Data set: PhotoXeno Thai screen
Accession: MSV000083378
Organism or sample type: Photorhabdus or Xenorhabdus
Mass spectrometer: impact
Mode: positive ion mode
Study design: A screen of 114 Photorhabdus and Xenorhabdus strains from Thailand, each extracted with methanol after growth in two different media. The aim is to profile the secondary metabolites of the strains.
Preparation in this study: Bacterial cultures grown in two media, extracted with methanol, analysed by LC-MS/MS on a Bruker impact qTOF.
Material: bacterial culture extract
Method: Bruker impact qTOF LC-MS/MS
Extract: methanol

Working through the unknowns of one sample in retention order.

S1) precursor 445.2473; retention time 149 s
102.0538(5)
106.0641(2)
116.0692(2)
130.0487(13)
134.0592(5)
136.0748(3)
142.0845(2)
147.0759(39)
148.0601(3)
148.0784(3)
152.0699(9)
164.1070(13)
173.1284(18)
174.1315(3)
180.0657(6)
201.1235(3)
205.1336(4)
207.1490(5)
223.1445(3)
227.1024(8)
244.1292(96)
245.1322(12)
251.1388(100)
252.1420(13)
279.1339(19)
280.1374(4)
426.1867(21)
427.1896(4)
Ion C19H34N5O7+, likely [M+H]+ of C19H33N5O7; structure open. The selected precursor is its M+1 isotope peak.

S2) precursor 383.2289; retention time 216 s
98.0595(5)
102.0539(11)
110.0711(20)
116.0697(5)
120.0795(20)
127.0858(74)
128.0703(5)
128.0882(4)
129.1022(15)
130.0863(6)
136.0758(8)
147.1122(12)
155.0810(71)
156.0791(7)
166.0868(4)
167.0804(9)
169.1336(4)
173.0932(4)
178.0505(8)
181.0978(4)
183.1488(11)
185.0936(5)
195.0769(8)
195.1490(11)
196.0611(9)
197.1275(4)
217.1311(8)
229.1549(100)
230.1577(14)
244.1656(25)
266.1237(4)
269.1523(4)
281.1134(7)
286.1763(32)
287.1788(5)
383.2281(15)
Ion C18H31N4O5+, likely [M+H]+ of C18H30N4O5; structure open. A better scan would help confirm this.
Annotated peaks: 98.0595 C5H8NO+ | 102.0539 C4H8NO2+ | 110.0711 C5H8N3+ | 116.0697 C5H10NO2+ | 127.0858 C6H11N2O+ | 128.0703 C6H10NO2+ | 129.1022 C6H13N2O+ | 130.0863 C6H12NO2+ | 136.0758 C8H10NO+ | 147.1122 C6H15N2O2+ | 155.0810 C7H11N2O2+ | 156.0791 C11H10N+ | 167.0804 C8H11N2O2+ | 169.1336 C9H17N2O+ | 183.1488 C10H19N2O+ | 185.0936 C13H13O+ (C5H18N4O4 lost) | 195.1490 C11H19N2O+ (C7H12N2O4 lost) | 197.1275 C10H17N2O2+ (C8H14N2O3 lost) | 217.1311 C13H17N2O+ (C5H14N2O4 lost) | 281.1134 C13H17N2O5+ (C5H14N2 lost) | 383.2281 C18H31N4O5+ (precursor)

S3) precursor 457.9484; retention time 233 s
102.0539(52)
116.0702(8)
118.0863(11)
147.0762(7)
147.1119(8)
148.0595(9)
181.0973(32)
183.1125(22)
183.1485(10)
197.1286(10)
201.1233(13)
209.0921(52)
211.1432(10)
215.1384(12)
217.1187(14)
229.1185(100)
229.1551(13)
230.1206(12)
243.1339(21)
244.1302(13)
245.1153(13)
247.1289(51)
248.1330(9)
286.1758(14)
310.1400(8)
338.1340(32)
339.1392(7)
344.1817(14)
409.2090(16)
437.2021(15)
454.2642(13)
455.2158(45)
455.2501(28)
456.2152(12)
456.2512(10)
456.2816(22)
Low-mass fragments fit 118.0863 C5H12NO2+, 116.0702 C5H10NO2+, 102.0539 C4H8NO2+. Formula: undetermined. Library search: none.
